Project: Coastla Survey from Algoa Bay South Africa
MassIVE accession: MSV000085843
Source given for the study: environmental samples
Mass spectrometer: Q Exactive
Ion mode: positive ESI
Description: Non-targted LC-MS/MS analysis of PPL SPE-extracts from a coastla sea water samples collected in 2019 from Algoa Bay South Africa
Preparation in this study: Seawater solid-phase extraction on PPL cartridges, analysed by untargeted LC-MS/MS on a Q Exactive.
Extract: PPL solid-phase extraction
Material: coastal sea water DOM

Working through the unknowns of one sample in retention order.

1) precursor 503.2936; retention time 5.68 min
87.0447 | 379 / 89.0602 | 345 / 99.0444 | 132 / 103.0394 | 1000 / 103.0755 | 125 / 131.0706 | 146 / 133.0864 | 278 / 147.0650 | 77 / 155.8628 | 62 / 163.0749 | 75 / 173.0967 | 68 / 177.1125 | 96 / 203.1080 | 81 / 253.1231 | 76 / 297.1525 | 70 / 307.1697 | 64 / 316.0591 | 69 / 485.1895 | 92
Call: Small ions: 133.0864 C6H13O3+, 131.0706 C6H11O3+, 103.0755 C5H11O2+, 103.0394 C4H7O3+, 99.0444 C5H7O2+, 89.0602 C4H9O2+, 87.0447 C4H7O2+.

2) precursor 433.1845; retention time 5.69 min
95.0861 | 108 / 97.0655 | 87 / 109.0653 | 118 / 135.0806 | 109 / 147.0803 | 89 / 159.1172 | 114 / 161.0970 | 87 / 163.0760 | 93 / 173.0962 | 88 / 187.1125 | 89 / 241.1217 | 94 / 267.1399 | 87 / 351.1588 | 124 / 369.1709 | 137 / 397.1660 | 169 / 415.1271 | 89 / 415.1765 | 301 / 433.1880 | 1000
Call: Ion formula probably C23H29O8+. (p = 0.58).
Assigned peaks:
  95.0861: C7H11+
  97.0655: C6H9O+
  109.0653: C7H9O+
  135.0806: C9H11O+
  147.0803: C10H11O+
  159.1172: C12H15+
  161.0970: C11H13O+
  163.0760: C10H11O2+
  173.0962: C12H13O+
  187.1125: C13H15O+
  351.1588: C22H23O4+ loss of CH6O4
  369.1709: C22H25O5+ loss of CH2O2 + H2O
  397.1660: C23H25O6+ loss of 2 H2O
  415.1765: C23H27O7+ loss of H2O
  433.1880: C23H29O8+ (precursor)

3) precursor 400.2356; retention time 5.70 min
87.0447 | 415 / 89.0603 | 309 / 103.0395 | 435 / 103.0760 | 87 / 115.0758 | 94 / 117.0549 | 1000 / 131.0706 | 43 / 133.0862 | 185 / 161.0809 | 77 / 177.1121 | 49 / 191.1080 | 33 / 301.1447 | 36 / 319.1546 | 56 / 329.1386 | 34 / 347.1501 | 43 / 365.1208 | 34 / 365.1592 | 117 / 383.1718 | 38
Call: Small ions: 161.0809 C7H13O4+, 133.0862 C6H13O3+, 117.0549 C5H9O3+, 115.0758 C6H11O2+, 103.0760 C5H11O2+, 103.0395 C4H7O3+, 89.0603 C4H9O2+, 87.0447 C4H7O2+. Ranked ion formulas (unconfirmed): C17H38NO7S+, score 0.12.

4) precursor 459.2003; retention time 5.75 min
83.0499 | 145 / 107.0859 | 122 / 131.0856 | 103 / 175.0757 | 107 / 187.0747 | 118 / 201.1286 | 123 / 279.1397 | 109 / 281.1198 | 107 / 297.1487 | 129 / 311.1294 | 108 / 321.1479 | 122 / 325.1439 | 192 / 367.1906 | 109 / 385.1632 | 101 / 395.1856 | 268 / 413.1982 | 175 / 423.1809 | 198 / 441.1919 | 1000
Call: Ion formula probably C25H31O8+. (p = 0.84).
Assigned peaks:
  83.0499: C5H7O+
  107.0859: C8H11+
  131.0856: C10H11+
  175.0757: C11H11O2+
  201.1286: C14H17O+
  297.1487: C19H21O3+ loss of C6H10O5
  311.1294: C19H19O4+ loss of C6H12O4
  325.1439: C20H21O4+ loss of C5H10O4
  367.1906: C23H27O4+ loss of C2H4O4
  395.1856: C24H27O5+ loss of CH2O2 + H2O
  423.1809: C25H27O6+ loss of 2 H2O
  441.1919: C25H29O7+ loss of H2O

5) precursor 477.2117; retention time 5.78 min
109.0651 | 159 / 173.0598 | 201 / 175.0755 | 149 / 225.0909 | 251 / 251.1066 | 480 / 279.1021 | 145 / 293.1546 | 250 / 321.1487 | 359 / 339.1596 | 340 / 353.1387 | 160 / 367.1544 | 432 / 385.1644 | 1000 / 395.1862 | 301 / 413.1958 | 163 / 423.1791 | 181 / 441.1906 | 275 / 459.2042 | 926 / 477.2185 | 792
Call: Precursor loses CH2O2 + H2O to 413.1958. Small ions: 109.0651 C7H9O+. Ranked ion formulas (unconfirmed): C26H29N4O5+, score 0.12.

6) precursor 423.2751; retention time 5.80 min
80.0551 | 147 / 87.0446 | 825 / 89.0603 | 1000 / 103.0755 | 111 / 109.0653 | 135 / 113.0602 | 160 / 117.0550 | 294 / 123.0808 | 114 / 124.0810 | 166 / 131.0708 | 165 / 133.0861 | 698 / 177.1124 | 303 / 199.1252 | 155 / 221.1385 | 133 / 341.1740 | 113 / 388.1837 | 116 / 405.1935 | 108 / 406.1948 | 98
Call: Small ions: 133.0861 C6H13O3+, 131.0708 C6H11O3+, 123.0808 C8H11O+, 117.0550 C5H9O3+, 113.0602 C6H9O2+, 109.0653 C7H9O+, 103.0755 C5H11O2+, 89.0603 C4H9O2+, 87.0446 C4H7O2+. Ranked ion formulas (unconfirmed): C24H39O6+, score 0.30.

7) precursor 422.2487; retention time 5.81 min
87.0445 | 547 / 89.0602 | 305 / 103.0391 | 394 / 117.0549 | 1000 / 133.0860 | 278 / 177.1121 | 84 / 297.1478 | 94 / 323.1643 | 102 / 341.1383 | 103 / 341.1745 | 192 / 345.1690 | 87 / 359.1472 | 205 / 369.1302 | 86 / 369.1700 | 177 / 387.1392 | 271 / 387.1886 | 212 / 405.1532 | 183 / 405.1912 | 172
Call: Small ions: 133.0860 C6H13O3+, 117.0549 C5H9O3+, 103.0391 C4H7O3+, 89.0602 C4H9O2+, 87.0445 C4H7O2+.

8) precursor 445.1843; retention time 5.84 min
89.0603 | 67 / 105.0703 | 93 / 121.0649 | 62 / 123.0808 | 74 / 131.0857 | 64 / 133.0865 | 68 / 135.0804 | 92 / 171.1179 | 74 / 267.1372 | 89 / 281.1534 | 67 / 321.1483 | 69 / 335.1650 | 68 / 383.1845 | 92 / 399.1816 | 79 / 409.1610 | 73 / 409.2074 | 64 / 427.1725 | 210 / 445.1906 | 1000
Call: Small ions: 135.0804 C9H11O+, 133.0865 C6H13O3+, 131.0857 C10H11+, 123.0808 C8H11O+, 121.0649 C8H9O+, 105.0703 C8H9+, 89.0603 C4H9O2+.

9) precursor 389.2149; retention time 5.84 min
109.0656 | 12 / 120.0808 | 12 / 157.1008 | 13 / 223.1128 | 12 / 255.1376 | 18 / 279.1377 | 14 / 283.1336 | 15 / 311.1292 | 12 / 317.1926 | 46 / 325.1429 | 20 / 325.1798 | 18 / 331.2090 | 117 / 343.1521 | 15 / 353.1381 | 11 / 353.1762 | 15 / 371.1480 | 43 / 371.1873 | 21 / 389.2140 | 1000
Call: Small ions: 120.0808 C8H10N+.

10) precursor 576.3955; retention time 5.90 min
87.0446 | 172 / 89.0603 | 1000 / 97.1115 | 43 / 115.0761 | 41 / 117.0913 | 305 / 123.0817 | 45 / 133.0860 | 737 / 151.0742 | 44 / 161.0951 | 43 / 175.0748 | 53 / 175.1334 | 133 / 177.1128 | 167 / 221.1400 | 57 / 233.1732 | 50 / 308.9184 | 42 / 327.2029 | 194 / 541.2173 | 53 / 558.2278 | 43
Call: C26H58NO12+; most likely C26H54O12 as [M+NH4]+. No structure assigned. Likely class: Organooxygen compounds. A better scan would help confirm this. (p = 0.90).
Assigned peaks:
  87.0446: C4H7O2+
  89.0603: C4H9O2+
  115.0761: C6H11O2+
  117.0913: C6H13O2+
  123.0817: C8H11O+
  133.0860: C6H13O3+
  175.0748: C11H11O2+
  175.1334: C9H19O3+
  177.1128: C8H17O4+
  327.2029: C14H31O8+
Possible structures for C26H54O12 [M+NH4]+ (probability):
  COCCOCCOCCOCCOCCOCCOCCOCCOCCOCCOCCOC(C)C: 0.13
  CCCCOCCOCCOCCOCCOCCOCCOCCOCCOCCOCCOCCO: 0.07
  none of these: 0.80

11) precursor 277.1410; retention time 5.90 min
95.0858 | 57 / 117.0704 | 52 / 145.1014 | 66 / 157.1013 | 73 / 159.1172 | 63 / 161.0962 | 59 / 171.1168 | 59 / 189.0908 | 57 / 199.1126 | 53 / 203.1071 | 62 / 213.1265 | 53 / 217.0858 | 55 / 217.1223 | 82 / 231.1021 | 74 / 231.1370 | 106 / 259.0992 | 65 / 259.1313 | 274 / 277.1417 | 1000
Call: Precursor loses H2O to 259.1313, CH2O2 to 231.1370, CH2O2 + H2O to 213.1265. Small ions: 95.0858 C7H11+.

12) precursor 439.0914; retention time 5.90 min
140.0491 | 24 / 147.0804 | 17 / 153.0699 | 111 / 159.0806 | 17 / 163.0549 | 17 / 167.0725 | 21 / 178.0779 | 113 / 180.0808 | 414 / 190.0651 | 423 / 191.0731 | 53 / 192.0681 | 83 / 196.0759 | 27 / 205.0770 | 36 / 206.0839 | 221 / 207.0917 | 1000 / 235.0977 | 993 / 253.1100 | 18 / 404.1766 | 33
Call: Ranked ion formulas (unconfirmed): C17H19N4O8S+, score 0.53. If right, neutral C17H18N4O8S, [M+H]+.

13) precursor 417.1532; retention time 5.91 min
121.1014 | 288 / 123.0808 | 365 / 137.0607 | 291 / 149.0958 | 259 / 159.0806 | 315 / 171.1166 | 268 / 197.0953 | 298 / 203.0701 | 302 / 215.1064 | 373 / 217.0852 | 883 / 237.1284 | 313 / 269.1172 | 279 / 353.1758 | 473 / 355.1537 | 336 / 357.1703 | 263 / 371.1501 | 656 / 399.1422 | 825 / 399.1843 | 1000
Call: Small ions: 123.0808 C8H11O+, 121.1014 C9H13+.

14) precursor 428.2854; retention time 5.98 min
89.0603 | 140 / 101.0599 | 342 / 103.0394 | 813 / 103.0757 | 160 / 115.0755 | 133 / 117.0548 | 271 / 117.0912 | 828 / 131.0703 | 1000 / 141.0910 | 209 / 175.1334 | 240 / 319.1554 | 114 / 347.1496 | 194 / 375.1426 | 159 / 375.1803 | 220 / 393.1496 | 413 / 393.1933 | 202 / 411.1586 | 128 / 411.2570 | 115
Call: C19H42NO9+; most likely C19H38O9 as [M+NH4]+. No structure assigned. A better scan would help confirm this. (p = 0.89).
Assigned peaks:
  89.0603: C4H9O2+
  101.0599: C5H9O2+
  103.0394: C4H7O3+
  103.0757: C5H11O2+
  115.0755: C6H11O2+
  117.0548: C5H9O3+
  117.0912: C6H13O2+
  131.0703: C6H11O3+
  141.0910: C8H13O2+
  175.1334: C9H19O3+

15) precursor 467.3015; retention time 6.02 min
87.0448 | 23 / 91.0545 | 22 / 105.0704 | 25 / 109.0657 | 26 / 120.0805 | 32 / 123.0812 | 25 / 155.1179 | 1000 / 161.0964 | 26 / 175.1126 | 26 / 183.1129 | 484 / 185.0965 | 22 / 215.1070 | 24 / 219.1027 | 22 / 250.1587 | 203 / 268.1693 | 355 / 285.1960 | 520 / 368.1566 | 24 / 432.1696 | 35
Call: Tentatively CC(C)C(C(=O)NC(Cc1ccccc1)CC(O)C(N)Cc1ccccc1)N1CCCNC1=O (C27H38N4O3, [M+H]+). Likely class: Carboxylic acids and derivatives. (p = 0.55).
Assigned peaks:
  155.1179: C8H15N2O+
  183.1129: C9H15N2O2+
  250.1587: C18H20N+
  268.1693: C18H22NO+ loss of C9H17N3O2
  285.1960: C18H25N2O+ loss of C9H14N2O2
Possible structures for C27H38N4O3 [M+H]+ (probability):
  CC(C)C(C(=O)NC(Cc1ccccc1)CC(O)C(N)Cc1ccccc1)N1CCCNC1=O: 0.55
  none of these: 0.45

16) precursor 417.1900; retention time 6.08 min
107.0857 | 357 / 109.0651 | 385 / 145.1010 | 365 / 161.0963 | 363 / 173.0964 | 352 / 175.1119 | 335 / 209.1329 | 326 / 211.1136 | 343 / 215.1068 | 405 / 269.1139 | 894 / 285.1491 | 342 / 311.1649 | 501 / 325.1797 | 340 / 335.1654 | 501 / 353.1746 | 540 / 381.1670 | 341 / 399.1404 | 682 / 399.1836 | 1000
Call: Ion formula probably C23H29O7+. (p = 0.84).
Assigned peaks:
  107.0857: C8H11+
  109.0651: C7H9O+
  145.1010: C11H13+
  161.0963: C11H13O+
  173.0964: C12H13O+
  175.1119: C12H15O+
  209.1329: C16H17+
  215.1068: C14H15O2+
  285.1491: C18H21O3+ loss of C5H8O4
  311.1649: C20H23O3+ loss of C3H6O4
  325.1797: C21H25O3+ loss of C2H4O4
  335.1654: C22H23O3+ loss of CH6O4
  353.1746: C22H25O4+ loss of CH2O2 + H2O

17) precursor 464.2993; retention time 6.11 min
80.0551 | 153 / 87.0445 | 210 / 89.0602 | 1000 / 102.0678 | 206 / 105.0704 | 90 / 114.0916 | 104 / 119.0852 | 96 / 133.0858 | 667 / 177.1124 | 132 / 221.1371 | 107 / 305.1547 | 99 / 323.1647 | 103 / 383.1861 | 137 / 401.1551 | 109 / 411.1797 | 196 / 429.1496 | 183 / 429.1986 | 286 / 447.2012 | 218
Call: Small ions: 133.0858 C6H13O3+, 114.0916 C6H12NO+, 105.0704 C8H9+, 89.0602 C4H9O2+, 87.0445 C4H7O2+. Ranked ion formulas (unconfirmed): C26H42NO6+, score 0.14.

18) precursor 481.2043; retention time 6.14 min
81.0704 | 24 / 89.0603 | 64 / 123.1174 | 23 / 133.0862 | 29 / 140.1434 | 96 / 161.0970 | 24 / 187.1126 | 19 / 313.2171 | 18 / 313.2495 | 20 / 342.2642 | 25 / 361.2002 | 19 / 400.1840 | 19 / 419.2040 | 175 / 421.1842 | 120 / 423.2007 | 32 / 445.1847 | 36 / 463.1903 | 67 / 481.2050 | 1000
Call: Precursor loses 2 H2O to 445.1847, C2H4O2 to 421.1842. Small ions: 140.1434 C9H18N+, 133.0862 C6H13O3+, 123.1174 C9H15+, 89.0603 C4H9O2+, 81.0704 C6H9+.

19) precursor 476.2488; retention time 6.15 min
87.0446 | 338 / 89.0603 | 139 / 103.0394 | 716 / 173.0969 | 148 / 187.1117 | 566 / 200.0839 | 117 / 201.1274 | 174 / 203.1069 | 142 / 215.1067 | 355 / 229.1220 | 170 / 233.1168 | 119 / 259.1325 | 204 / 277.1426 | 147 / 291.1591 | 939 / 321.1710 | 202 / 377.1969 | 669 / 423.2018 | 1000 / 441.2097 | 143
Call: Small ions: 103.0394 C4H7O3+, 89.0603 C4H9O2+, 87.0446 C4H7O2+.

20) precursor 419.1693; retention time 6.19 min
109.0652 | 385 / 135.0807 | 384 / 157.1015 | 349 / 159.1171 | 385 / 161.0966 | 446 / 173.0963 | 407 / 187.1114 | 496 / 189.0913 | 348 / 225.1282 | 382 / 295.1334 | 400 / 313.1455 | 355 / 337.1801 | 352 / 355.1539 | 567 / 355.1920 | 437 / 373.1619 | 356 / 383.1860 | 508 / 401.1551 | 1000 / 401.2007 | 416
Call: Precursor loses CH2O2 + H2O to 355.1539. Small ions: 159.1171 C12H15+, 157.1015 C12H13+, 135.0807 C9H11O+, 109.0652 C7H9O+.

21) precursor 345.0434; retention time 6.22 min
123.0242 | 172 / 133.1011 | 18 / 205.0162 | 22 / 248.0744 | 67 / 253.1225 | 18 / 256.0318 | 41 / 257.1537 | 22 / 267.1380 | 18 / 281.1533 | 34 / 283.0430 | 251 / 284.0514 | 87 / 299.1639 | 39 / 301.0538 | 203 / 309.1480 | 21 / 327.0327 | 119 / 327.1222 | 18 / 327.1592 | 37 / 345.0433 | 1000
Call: C17H11ClFN2O3+; most likely C17H10ClFN2O3 as [M+H]+. No structure assigned. (p = 0.72).
Assigned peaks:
  205.0162: C10H6ClN2O+ loss of C7H5FO2
  248.0744: C16H9FN2+•
  283.0430: C16H9ClFN2+ loss of CH2O3
  284.0514: C16H10ClFN2+•
  301.0538: C16H11ClFN2O+ loss of CO2
  345.0433: C17H11ClFN2O3+ (precursor)
Possible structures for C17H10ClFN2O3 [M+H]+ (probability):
  O=C(c1ccccc1F)c1cc(Cl)ccc1-n1cncc1C(=O)O (in silico): 0.06
  O=C(c1ccccc1F)c1cc(Cl)ccc1-n1ccnc1C(=O)O (in silico): 0.05
  none of these: 0.89

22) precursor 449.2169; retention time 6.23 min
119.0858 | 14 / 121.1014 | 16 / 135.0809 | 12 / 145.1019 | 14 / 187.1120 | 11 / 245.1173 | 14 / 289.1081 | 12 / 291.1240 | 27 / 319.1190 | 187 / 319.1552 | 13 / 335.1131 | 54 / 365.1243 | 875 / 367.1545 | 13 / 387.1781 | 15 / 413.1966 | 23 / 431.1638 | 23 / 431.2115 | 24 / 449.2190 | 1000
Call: Ranked ion formulas (unconfirmed): C24H33O8+, score 0.82. If right, neutral C24H32O8, [M+H]+. Assuming C24H33O8+: peaks explained: 365.1243 C18H21O8+, 335.1131 C17H19O7+, 319.1190 C17H19O6+.

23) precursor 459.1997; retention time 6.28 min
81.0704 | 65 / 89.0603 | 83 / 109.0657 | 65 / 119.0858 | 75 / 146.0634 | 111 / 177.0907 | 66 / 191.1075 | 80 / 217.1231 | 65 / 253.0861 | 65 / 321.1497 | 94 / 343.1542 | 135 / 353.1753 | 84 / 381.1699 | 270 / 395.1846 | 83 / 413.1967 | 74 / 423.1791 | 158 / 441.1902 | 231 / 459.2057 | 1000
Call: Precursor loses H2O to 441.1902, 2 H2O to 423.1791, CH2O2 + H2O to 395.1846. Small ions: 119.0858 C9H11+, 89.0603 C4H9O2+, 81.0704 C6H9+. Ranked ion formulas (unconfirmed): C24H28N4NaO4+, score 0.29.

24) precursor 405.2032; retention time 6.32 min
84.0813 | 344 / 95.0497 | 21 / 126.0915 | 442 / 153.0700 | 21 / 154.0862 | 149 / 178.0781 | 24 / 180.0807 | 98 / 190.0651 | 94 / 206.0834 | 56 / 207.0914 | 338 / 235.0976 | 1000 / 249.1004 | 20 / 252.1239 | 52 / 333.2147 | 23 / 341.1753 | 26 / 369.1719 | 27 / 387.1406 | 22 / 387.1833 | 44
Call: C22H25N6O2+; most likely C22H24N6O2 as [M+H]+. No structure assigned. (p = 0.71).
Assigned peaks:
  84.0813: C5H10N+
  126.0915: C7H12NO+
  154.0862: C8H12NO2+
  180.0807: C13H10N+
  190.0651: C14H8N+
  207.0914: C14H11N2+ loss of C8H14N4O2
  235.0976: C14H11N4+ loss of C8H14N2O2
  252.1239: C14H14N5+ loss of C8H11NO2

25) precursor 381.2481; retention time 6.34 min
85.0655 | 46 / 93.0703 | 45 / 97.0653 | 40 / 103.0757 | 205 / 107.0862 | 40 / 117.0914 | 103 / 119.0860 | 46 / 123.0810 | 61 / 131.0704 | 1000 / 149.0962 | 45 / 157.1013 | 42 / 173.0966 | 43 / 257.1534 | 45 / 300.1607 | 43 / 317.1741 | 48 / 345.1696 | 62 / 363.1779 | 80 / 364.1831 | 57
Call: Ion formula probably C18H37O8+. (p = 0.59).
Assigned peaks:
  85.0655: C5H9O+
  93.0703: C7H9+
  97.0653: C6H9O+
  103.0757: C5H11O2+
  107.0862: C8H11+
  117.0914: C6H13O2+
  119.0860: C9H11+
  123.0810: C8H11O+
  131.0704: C6H11O3+
  149.0962: C10H13O+
  157.1013: C12H13+
  173.0966: C12H13O+
